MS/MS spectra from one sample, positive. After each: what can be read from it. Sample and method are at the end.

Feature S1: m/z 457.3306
107.0840   35 [C8H11+] | 119.0848   42 [C9H11+] | 147.1167   59 [C11H15+] | 149.0963   100 [C10H13O+] | 161.1315   37 [C12H17+] | 175.1475   62 [C13H19+] | 177.1634   51 [C13H21+] | 185.1310   65 [C14H17+] | 187.1473   57 [C14H19+] | 189.1606   70 | 193.1592   36 | 201.1606   26 | 233.1519   65 [C15H21O2+] | 245.1538   28 [C16H21O2+] | 253.1906   28 | 309.2569   26 [C23H33+] | 411.3235   82 [C28H43O2+ loss of CH2O2] | 439.3209   41 [C29H43O3+ loss of H2O]
ID: Likely formula C29H44O4 ([M+H]+, ion C29H45O4+). Retention time: 8.4 min.
Candidates for C29H44O4 [M+H]+, with the chance of each: 11% 30-Norhederagenin, C=C1CCC2(C(=O)O)CCC3(C)C(=CCC4C5(C)CCC(O)C(C)(CO)C5CCC43C)C2C1; 4% CC(C)=CCCC1=C2C(CC3(C)C2CC(O)C2C4(C)CCC(O)C(C)C4CCC23C)OC1=O; 85% none of these

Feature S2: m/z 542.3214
104.1061   29 [C5H14NO+] | 124.9989   4 | 146.9807   20 [C2H5NaO4P+] | 184.0731   100 | 185.0761   4 | 337.2733   12 [C21H37O3+] | 483.2472   72 [C23H41NaO7P+ loss of C3H9N] | 484.2502   20 | 485.2520   4 | 526.3256   3 | 542.3193   12
ID: Tentative composition C26H50NNaO7P+. Likely class: Glycerophospholipids. Retention time: 8.5 min.

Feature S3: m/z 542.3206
124.9989   8 | 146.9806   19 [C2H5NaO4P+] | 184.0731   100 | 185.0761   4 | 337.2726   14 [C21H37O3+] | 338.2763   3 | 483.2451   12 [C23H41NaO7P+ loss of C3H9N] | 484.2482   3 | 542.3238   5 [C26H50NNaO7P+ (precursor)]
ID: Tentative composition C26H50NNaO7P+. Likely class: Glycerophospholipids. Retention time: 8.4 min.

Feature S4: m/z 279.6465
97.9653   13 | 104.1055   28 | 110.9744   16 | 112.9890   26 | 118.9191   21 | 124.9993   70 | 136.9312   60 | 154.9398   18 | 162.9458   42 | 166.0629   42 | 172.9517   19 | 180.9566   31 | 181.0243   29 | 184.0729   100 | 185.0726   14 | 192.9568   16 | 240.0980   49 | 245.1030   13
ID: No formula scored well. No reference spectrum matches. Retention time: 8.4 min.

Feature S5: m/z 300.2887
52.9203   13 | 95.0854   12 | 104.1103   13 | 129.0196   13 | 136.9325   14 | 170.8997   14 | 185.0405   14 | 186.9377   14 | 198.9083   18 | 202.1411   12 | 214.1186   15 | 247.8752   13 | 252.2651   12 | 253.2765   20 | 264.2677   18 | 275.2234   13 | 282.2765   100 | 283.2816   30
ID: The ion is C18H38NO2+. Much of the strong signal is not assigned to this ion. Retention time: 8.3 min.

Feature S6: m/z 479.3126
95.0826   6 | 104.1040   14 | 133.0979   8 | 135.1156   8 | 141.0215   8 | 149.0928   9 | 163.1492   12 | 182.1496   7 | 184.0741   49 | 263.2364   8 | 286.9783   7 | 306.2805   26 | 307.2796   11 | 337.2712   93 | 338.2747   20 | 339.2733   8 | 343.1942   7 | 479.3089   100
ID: Fragments with one fitting formula: 135.1156 C10H15+. No formula scored well. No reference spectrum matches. Retention time: 8.4 min.

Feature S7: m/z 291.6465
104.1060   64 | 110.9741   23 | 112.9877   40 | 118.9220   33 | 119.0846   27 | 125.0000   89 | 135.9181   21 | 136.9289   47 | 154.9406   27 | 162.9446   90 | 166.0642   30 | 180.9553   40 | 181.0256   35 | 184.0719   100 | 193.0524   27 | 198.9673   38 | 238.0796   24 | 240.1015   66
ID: No formula scored well. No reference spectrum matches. Retention time: 8.5 min.

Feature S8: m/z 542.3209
104.1065   21 [C5H14NO+] | 124.9986   4 | 146.9811   18 [C2H5NaO4P+] | 184.0732   100 | 185.0762   4 | 337.2716   13 | 338.2741   4 | 483.2470   90 [C23H41NaO7P+ loss of C3H9N] | 484.2519   21 | 485.2519   4 | 542.3208   13 [C26H50NNaO7P+ (precursor)]
ID: Tentative composition C26H50NNaO7P+. Likely class: Glycerophospholipids. Retention time: 8.5 min.

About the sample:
Acquired on: maXis
Preparation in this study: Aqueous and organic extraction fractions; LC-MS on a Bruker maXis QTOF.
Run type: pooled QC
Project: Mouse dataset
Accession: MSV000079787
